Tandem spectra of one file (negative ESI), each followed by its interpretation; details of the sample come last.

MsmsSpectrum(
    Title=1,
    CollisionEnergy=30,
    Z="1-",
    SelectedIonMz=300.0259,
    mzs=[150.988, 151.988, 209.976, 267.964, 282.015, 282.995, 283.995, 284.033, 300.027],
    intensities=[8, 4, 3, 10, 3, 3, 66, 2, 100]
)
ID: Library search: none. Formula candidates: C11H11NO7P- (56% of fragment height). It comes off at 78 s.

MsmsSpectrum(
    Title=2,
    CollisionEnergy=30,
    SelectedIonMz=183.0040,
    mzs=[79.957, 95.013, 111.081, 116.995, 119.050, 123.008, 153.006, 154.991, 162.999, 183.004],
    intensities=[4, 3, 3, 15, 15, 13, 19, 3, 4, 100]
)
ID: Ion C6H3N2O5-, likely [M-H]- of C6H4N2O5; structure open. It comes off at 78 s.

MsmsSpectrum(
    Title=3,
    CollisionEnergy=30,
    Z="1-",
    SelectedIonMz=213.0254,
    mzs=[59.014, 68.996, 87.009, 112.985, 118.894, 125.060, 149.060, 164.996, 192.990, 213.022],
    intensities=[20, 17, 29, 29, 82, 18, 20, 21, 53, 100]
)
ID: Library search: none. No formula scored well. It comes off at 88 s.

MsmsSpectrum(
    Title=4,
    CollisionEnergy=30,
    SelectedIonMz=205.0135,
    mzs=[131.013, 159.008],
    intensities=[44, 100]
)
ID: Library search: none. Formula candidates: C4H6N4O4P- (95% of fragment height). Losses from the precursor: CH2O2 to 159.008, C2H2O3 to 131.013. It comes off at 137 s.

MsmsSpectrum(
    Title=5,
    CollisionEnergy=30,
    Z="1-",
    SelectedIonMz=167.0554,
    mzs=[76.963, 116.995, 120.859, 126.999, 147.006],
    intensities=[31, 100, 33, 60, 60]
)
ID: Tentative composition C5H11O6-. Some main peaks are unassigned, so the spectrum may be mixed. It comes off at 244 s.

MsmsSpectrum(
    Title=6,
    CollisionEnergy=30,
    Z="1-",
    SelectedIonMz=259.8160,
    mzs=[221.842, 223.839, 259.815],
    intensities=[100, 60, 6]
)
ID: Likely inorganic or metal-containing ion. It comes off at 266 s.

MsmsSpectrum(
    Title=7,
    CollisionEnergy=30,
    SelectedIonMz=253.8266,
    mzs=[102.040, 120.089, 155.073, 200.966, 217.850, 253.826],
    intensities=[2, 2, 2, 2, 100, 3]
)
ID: Likely inorganic or metal-containing ion. It comes off at 266 s.

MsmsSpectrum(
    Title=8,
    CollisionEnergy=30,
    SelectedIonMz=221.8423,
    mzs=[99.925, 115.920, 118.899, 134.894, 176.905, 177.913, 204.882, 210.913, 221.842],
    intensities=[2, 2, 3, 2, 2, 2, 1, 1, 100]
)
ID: Likely inorganic or metal-containing ion. The spectrum may be mixed. It comes off at 271 s.

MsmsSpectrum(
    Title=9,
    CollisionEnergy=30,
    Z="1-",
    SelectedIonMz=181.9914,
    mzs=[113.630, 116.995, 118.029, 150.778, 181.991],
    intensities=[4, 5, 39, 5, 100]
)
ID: Ion C7H4NO3S-, likely [M-H]- of C7H5NO3S; structure open. It comes off at 291 s.
Chance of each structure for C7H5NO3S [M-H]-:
Saccharin, O=C1NS(=O)(=O)c2ccccc21 (0.11)
not listed (0.89)
Fragment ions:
181.991 C7H4NO3S- (precursor)
118.029 C7H4NO-

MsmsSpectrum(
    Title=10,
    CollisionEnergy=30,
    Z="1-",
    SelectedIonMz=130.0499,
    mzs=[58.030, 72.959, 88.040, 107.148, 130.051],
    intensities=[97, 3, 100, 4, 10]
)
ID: Tentative composition C5H8NO3-. It comes off at 300 s.
Fragment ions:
130.051 C5H8NO3- (precursor)
88.040 C3H6NO2-
58.030 C2H4NO-

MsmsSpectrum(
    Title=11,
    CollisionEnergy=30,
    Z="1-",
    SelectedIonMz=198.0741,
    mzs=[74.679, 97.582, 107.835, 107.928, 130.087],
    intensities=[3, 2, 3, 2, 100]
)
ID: Ion C7H13NNaO4-, likely [M-H+HCOONa]- of C6H13NO2; structure open. This ion alone may not settle the call. It comes off at 313 s.
Fragment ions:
130.087 C6H12NO2-

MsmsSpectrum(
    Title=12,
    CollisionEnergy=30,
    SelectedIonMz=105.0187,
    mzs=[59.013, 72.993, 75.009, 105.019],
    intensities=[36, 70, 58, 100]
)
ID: Tentative composition C3H5O4-. It comes off at 336 s.
Fragment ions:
105.019 C3H5O4- (precursor)
75.009 C2H3O3-
72.993 C2HO3-
59.013 C2H3O2-

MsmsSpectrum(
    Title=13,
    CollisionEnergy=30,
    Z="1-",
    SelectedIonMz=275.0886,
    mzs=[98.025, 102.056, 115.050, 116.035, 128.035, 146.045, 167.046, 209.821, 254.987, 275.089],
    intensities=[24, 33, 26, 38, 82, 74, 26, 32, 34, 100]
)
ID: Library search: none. Formula candidates: C10H15N2O7- (71% of fragment height). The first would be C10H16N2O7 as [M-H]-. Under C10H15N2O7-: fragment formulas: 167.046 C7H7N2O3-, 146.045 C5H8NO4-, 128.035 C5H6NO3-, 116.035 C4H6NO3-, 115.050 C4H7N2O2-, 102.056 C4H8NO2-, 98.025 C4H4NO2-. Losses from the precursor: C5H7NO3 to 146.045. It comes off at 337 s.

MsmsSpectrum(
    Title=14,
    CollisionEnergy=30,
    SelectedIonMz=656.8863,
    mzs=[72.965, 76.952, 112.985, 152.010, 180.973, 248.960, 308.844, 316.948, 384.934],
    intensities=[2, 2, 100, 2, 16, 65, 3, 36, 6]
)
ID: Likely inorganic or metal-containing ion. It comes off at 359 s.

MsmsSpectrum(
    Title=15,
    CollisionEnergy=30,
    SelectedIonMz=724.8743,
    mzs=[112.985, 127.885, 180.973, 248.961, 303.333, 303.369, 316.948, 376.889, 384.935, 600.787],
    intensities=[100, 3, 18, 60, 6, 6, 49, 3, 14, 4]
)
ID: Probably not a sample metabolite as such: salt cluster ion, C11H7O18F6Na8-. It comes off at 359 s.

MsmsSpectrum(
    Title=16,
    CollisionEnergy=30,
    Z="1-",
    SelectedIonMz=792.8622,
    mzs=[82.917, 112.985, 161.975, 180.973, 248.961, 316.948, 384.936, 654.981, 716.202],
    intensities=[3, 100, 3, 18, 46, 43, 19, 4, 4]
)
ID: Probably not a sample metabolite as such: salt cluster ion, C12H8O20F6Na9-. It comes off at 360 s.

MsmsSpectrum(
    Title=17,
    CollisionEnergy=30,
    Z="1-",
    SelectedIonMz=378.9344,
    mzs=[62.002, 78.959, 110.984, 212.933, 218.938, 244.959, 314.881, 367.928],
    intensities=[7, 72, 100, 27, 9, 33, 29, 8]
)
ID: Likely inorganic or metal-containing ion. It comes off at 428 s.

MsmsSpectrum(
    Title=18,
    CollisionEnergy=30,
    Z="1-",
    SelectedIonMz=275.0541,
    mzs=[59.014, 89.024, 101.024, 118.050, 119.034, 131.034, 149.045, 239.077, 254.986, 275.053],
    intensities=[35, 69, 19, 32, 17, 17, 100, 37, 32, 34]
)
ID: Tentative composition C8H16ClO8-. It comes off at 445 s.
Chance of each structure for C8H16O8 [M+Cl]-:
OCC(O)C(O)C1OC(O)(CO)C(O)C1O (0.30)
OCC(O)C1OC(O)C(O)(CO)C(O)C1O (0.04)
glycero-galacto-Octulose, OCC(O)C1OC(O)(CO)C(O)C(O)C1O (0.03)
not listed (0.63)
Fragment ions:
275.053 C8H16ClO8- (precursor)
239.077 C8H15O8-
149.045 C5H9O5-
131.034 C5H7O4-
119.034 C4H7O4-
101.024 C4H5O3-
89.024 C3H5O3-
59.014 C2H3O2-

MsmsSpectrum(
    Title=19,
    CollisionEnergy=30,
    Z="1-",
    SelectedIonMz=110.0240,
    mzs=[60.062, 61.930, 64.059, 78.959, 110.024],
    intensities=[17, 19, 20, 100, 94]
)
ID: Tentative composition C5H4NO2-. Some main peaks are unassigned, so the spectrum may be mixed. It comes off at 448 s.

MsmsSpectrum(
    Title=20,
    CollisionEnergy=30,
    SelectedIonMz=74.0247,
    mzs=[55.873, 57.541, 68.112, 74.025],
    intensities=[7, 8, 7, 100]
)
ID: Ion formula C2H4NO2-; adduct and structure open. May be an in-source fragment. It comes off at 450 s.

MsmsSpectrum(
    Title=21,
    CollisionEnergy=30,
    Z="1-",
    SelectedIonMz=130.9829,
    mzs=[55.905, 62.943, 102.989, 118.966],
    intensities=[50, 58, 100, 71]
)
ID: Likely inorganic or metal-containing ion. It comes off at 631 s.

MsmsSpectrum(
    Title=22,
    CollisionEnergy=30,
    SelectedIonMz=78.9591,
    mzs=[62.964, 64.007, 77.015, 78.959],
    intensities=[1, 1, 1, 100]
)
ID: Tentative composition CClO2-. It comes off at 968 s.

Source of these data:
Acquired on: Thermo Q Exactive HF hybrid Orbitrap
Run type: pooled QC
Sample metadata: chromatography: HILIC; XBridge BEH Amide (100 x 2.1mm,2.5um); material: HEK cells
Title: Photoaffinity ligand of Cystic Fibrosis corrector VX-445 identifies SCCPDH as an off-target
